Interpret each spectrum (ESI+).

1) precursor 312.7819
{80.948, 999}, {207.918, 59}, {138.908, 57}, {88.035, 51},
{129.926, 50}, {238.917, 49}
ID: Likely inorganic or metal-containing ion. (p = 0.65). tR 8.5 min. Collision energy 50.

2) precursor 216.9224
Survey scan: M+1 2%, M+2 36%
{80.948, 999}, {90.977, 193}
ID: Reads as salt cluster ion (C2O2ClF3Na3+). (p = 0.97). tR 8.5 min. Collision energy 50.

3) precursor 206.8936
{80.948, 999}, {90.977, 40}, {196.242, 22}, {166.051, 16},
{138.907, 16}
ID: Reads as salt cluster ion (CHO2Cl2Na4+). (p = 0.97). tR 8.5 min. Collision energy 50.

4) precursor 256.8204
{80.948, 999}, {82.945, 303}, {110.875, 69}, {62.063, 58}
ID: Likely inorganic or metal-containing ion. (p = 0.65). tR 8.4 min. Collision energy 50.

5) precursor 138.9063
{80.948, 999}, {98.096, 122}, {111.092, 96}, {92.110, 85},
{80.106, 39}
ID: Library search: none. No confident formula. tR 8.5 min. Collision energy 50.

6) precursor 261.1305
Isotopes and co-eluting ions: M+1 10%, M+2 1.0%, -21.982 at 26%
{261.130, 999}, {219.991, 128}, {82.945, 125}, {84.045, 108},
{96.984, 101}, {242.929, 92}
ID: The ion is C10H22NaO6+. Another ion of the same compound would help confirm this. tR 8.4 min. Collision energy 50.

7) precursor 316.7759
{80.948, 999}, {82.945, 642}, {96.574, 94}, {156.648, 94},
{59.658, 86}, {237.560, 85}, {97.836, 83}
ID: Likely inorganic or metal-containing ion. (p = 0.80). tR 8.5 min. Collision energy 50.

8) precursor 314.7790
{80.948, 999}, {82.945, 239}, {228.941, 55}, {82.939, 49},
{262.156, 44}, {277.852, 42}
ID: Likely inorganic or metal-containing ion. A better scan would help confirm this. (p = 0.78). tR 8.4 min. Collision energy 50.

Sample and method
Mass spectrometer: Thermo Orbitrap Exploris 240
This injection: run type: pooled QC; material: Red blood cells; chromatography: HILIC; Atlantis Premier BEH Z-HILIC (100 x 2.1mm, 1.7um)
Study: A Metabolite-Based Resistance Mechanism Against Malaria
